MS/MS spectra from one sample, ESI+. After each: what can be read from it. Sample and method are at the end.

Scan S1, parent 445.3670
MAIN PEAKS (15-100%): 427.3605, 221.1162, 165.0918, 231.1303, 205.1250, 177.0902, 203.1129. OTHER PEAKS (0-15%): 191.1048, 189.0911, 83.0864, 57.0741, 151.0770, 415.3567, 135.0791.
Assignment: Tentative formulas, best first: C29H49O3+, score 0.73. If C29H49O3+: fragments: 427.3605 C29H47O2+, 415.3567 C28H47O2+, 221.1162 C13H17O3+, 189.0911 C12H13O2+, 177.0902 C11H13O2+, 165.0918 C10H13O2+, 83.0864 C6H11+. RT 4.5 min.

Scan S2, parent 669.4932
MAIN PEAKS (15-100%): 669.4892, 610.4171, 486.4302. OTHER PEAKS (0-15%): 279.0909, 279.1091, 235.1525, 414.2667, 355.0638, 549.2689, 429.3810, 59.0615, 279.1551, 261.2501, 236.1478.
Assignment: Likely formula C35H71N2O6P ([M+Na]+, ion C35H71N2NaO6P+). RT 4.4 min.
Annotated peaks: 59.0615 C2H7N2+; 429.3810 C26H50N2NaO+; 610.4171 C32H62NNaO6P+ (C3H9N lost); 669.4892 precursor

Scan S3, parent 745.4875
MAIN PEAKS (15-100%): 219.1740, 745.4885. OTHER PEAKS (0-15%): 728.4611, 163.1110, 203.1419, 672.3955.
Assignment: [M+NH4]+ of C44H61N3O6; best candidate, uncertain: CC(C)(C)c1cc(Cn2c(=O)n(Cc3cc(C(C)(C)C)c(O)c(C(C)(C)C)c3)c(=O)n(Cc3cc(C(C)(C)C)c(O)c(C(C)(C)C)c3)c2=O)ccc1O. Class: Benzene and substituted derivatives. RT 4.3 min.
Annotated peaks: 163.1110 C11H15O+; 219.1740 C15H23O+; 728.4611 C44H62N3O6+ (NH3 lost); 745.4885 precursor
Ranked candidates for C44H61N3O6 [M+NH4]+: CC(C)(C)c1cc(Cn2c(=O)n(Cc3cc(C(C)(C)C)c(O)c(C(C)(C)C)c3)c(=O)n(Cc3cc(C(C)(C)C)c(O)c(C(C)(C)C)c3)c2=O)ccc1O (0.67); not listed (0.33)

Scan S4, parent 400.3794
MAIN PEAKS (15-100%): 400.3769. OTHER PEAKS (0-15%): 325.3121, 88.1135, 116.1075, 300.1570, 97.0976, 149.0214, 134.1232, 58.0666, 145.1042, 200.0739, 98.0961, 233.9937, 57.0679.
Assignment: Best ion formula, uncertain: C24H50NO3+. This scan alone may not settle the call. RT 4.4 min.

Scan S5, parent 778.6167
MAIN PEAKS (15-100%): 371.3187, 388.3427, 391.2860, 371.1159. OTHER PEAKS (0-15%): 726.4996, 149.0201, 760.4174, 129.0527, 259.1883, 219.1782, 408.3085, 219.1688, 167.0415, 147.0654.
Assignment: Best ion formula, uncertain: C46H84NO8+. Another ion of the same compound would help confirm this. RT 4.3 min.
Annotated peaks: 371.3187 C25H41NO+•; 388.3427 C22H46NO4+; 391.2860 C24H39O4+

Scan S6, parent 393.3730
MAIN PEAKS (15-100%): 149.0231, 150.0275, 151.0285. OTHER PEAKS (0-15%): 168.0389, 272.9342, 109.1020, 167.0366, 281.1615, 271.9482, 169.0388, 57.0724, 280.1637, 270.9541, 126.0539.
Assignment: Best ion formula, uncertain: C26H49O2+. Another ion of the same compound would help confirm this. Much of the strong signal is not assigned to this ion. RT 4.6 min.

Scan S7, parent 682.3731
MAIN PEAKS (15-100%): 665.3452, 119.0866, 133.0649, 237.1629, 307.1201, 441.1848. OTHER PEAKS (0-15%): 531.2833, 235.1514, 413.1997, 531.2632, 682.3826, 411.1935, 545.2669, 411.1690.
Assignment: Mass differences fit NH3 to 665.3452. By mass alone: 119.0866 C9H11+. RT 4.3 min.

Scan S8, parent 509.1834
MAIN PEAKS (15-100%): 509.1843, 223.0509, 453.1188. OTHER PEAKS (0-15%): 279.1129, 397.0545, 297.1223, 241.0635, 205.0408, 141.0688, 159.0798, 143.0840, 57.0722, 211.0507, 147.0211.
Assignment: Likely metal adduct ion. RT 4.8 min.

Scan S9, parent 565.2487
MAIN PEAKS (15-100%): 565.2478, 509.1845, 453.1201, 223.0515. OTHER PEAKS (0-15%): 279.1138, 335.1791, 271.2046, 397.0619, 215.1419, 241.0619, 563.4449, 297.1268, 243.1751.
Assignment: Best ion formula, uncertain: C29H43O7P2+. RT 4.8 min.
Annotated peaks: 223.0515 C11H12O3P+; 271.2046 C19H27O+; 397.0619 C17H19O7P2+; 453.1201 C21H27O7P2+; 509.1845 C25H35O7P2+ (C4H8 lost); 565.2478 precursor

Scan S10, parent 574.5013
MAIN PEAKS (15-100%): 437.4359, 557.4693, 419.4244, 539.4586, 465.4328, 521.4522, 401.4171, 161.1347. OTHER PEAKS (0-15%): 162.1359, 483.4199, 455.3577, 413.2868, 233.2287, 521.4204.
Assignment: Best ion formula, uncertain: C33H68NO6+. This scan alone may not settle the call. RT 4.1 min.

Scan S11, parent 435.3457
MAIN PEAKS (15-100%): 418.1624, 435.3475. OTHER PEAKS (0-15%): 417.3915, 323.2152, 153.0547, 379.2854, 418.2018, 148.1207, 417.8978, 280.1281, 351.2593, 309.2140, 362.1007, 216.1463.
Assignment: Best ion formula, uncertain: C27H47O4+. This scan alone may not settle the call. Much of the strong signal is not assigned to this ion. RT 4.6 min.

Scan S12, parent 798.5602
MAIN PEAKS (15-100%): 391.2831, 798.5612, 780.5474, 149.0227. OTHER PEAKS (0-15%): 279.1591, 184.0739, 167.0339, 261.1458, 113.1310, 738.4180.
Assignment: Best ion formula, uncertain: C44H81NO9P+. Class: Glycerophospholipids. This scan alone may not settle the call. RT 4.6 min.
Annotated peaks: 149.0227 C8H5O3+; 167.0339 C8H7O4+; 184.0739 C5H15NO4P+; 279.1591 C16H23O4+; 391.2831 C24H39O4+; 798.5612 precursor

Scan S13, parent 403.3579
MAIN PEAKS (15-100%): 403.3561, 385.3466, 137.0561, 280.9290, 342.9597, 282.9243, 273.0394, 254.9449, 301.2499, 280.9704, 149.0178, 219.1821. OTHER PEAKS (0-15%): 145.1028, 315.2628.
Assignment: Best ion formula, uncertain: C27H47O2+. This scan alone may not settle the call. RT 4.0 min.

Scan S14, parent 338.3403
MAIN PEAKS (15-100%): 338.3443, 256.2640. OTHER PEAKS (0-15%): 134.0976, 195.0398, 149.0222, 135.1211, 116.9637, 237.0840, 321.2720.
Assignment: Best ion formula, uncertain: C22H44NO+. RT 4.2 min.

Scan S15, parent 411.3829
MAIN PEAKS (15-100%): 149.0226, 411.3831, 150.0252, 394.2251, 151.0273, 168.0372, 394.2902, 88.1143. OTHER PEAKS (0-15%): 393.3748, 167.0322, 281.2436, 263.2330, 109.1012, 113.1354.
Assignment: Best ion formula, uncertain: C26H51O3+. This scan alone may not settle the call. RT 4.5 min.

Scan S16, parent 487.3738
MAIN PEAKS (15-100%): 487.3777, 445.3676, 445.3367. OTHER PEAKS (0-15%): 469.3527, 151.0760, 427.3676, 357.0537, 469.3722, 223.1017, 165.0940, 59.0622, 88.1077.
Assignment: Best ion formula, uncertain: C31H51O4+. This scan alone may not settle the call. RT 4.6 min.
Annotated peaks: 151.0760 C9H11O2+; 445.3676 C29H49O3+ (C2H2O lost); 487.3777 precursor

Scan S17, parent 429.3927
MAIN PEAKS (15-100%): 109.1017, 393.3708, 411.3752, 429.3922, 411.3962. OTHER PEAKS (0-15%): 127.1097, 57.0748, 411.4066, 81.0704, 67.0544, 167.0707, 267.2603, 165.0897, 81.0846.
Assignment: Best ion formula, uncertain: C26H53O4+. Another ion of the same compound would help confirm this. RT 4.6 min.
Annotated peaks: 67.0544 C5H7+; 81.0704 C6H9+; 109.1017 C8H13+; 393.3708 C26H49O2+ (2 H2O lost); 429.3922 precursor

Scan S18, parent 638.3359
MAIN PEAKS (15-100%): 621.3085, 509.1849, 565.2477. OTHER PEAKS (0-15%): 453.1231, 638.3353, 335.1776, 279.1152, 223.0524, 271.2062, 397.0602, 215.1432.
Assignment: Best ion formula, uncertain: C33H54NO7P2+. RT 4.7 min.
Annotated peaks: 223.0524 C11H12O3P+; 271.2062 C19H27O+; 453.1231 C21H27O7P2+; 509.1849 C25H35O7P2+; 565.2477 C29H43O7P2+ (C4H11N lost); 621.3085 C33H51O7P2+ (NH3 lost); 638.3353 precursor
Ranked candidates for C33H50O7P2 [M+NH4]+: CC(C)(C)c1ccc(OP2OCC3(CO2)COP(=O)(Oc2ccc(C(C)(C)C)cc2C(C)(C)C)OC3)c(C(C)(C)C)c1 (0.39); not listed (0.61)

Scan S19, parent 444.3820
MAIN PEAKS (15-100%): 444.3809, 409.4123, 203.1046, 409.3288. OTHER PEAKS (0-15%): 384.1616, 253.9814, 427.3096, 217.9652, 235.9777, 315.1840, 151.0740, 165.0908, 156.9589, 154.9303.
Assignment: Best ion formula, uncertain: C29H50NO2+. This scan alone may not settle the call. RT 4.1 min.

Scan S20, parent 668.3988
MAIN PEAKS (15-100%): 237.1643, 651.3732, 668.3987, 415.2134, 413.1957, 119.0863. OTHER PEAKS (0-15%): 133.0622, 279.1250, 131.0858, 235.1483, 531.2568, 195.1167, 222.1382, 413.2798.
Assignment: Mass differences fit NH3 to 651.3732. By mass alone: 131.0858 C10H11+, 119.0863 C9H11+. RT 4.1 min.

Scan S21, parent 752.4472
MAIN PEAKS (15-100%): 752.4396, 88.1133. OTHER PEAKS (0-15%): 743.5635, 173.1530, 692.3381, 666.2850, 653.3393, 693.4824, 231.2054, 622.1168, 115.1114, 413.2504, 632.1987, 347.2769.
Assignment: Best ion formula, uncertain: C40H67NO10P+. This scan alone may not settle the call. RT 4.4 min.

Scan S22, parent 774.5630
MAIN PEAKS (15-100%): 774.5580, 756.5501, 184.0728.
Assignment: Likely formula C42H80NO9P ([M+H]+, ion C42H81NO9P+). RT 4.4 min.
Annotated peaks: 184.0728 C5H15NO4P+; 756.5501 C42H79NO8P+ (H2O lost); 774.5580 precursor

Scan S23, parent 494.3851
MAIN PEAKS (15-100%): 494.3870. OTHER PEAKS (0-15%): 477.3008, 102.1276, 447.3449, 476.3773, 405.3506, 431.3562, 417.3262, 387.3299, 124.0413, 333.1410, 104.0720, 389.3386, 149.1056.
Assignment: Best ion formula, uncertain: C29H52NO5+. This scan alone may not settle the call. RT 4.2 min.

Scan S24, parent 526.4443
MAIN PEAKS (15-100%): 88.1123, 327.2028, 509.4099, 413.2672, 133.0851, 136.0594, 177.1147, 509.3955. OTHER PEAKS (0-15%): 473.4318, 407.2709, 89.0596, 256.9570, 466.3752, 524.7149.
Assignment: By mass alone: 89.0596 C4H9O2+, 88.1123 C5H14N+. RT 4.1 min.

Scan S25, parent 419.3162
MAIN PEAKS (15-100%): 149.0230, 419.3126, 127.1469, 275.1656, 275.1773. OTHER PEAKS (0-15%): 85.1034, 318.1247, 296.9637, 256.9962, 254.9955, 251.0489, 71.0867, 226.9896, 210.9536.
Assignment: Likely formula C26H42O4 ([M+H]+, ion C26H43O4+). RT 4.4 min.
Annotated peaks: 71.0867 C5H11+; 149.0230 C8H5O3+; 275.1656 C17H23O3+; 419.3126 precursor
Ranked candidates for C26H42O4 [M+H]+: Diisononyl phthalate, CC(C)CCCCCCOC(=O)c1ccccc1C(=O)OCCCCCCC(C)C (0.23); bis(2,6-dimethylheptan-2-yl) benzene-1,2-dicarboxylate, CC(C)CCCC(C)(C)OC(=O)c1ccccc1C(=O)OC(C)(C)CCCC(C)C (0.06); bis(4,5,5-trimethylhexyl) benzene-1,2-dicarboxylate, CC(CCCOC(=O)c1ccccc1C(=O)OCCCC(C)C(C)(C)C)C(C)(C)C (0.06); Octyl decyl phthalate, CCCCCCCCCCOC(=O)c1ccccc1C(=O)OCCCCCCCC (0.05); Dinonyl phthalate, CCCCCCCCCOC(=O)c1ccccc1C(=O)OCCCCCCCCC (0.05); not listed (0.55)

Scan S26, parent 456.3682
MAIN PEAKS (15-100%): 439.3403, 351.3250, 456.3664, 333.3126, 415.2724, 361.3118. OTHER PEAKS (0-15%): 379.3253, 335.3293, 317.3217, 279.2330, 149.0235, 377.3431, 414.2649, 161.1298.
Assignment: Likely formula C26H46O5 ([M+NH4]+, ion C26H50NO5+). RT 4.1 min.
Annotated peaks: 149.0235 C8H5O3+; 279.2330 C18H31O2+; 317.3217 C23H41+; 335.3293 C23H43O+; 351.3250 C23H43O2+; 361.3118 C24H41O2+ (C2H9NO3 lost); 377.3431 C25H45O2+ (CH5NO3 lost); 439.3403 C26H47O5+ (NH3 lost); 456.3664 precursor
Ranked candidates for C26H46O5 [M+NH4]+: CCCCCCCCCCCCCCCCCC=C1CC(CO)(COC(C)=O)OC1=O (0.23); not listed (0.77)

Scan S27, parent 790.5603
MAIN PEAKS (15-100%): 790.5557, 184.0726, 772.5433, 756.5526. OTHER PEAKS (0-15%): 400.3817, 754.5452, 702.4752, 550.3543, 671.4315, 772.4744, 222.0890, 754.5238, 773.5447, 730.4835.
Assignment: Best ion formula, uncertain: C42H81NO10P+. RT 4.4 min.
Annotated peaks: 184.0726 C5H15NO4P+; 550.3543 C27H53NO8P+; 702.4752 C37H69NO9P+ (C5H12O lost); 772.5433 C42H79NO9P+ (H2O lost); 790.5557 precursor

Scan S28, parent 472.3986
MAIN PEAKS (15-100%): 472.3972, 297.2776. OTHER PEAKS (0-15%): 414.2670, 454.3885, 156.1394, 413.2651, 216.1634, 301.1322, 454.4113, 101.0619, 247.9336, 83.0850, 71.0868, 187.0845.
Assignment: Best ion formula, uncertain: C27H54NO5+. RT 4.5 min.
Annotated peaks: 83.0850 C6H11+; 156.1394 C9H18NO+; 297.2776 C19H37O2+; 454.3885 C27H52NO4+ (H2O lost); 472.3972 precursor
Ranked candidates for C27H53NO5 [M+H]+: CCCCCCCCCCCCCCCC(=O)OC(C)CN(CC(C)O)CC(C)OC(C)=O (in silico) (0.12); not listed (0.88)

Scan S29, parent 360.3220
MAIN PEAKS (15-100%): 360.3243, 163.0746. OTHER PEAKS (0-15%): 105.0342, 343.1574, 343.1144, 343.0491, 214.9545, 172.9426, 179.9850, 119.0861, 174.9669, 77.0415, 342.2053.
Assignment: Ion formula C22H43NNaO+; adduct and structure open. Another ion of the same compound would help confirm this. RT 4.6 min.

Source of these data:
Organism: Homo sapiens
Clinical group: metabolic syndrome
Time: visit 3
Material: plasma
Project: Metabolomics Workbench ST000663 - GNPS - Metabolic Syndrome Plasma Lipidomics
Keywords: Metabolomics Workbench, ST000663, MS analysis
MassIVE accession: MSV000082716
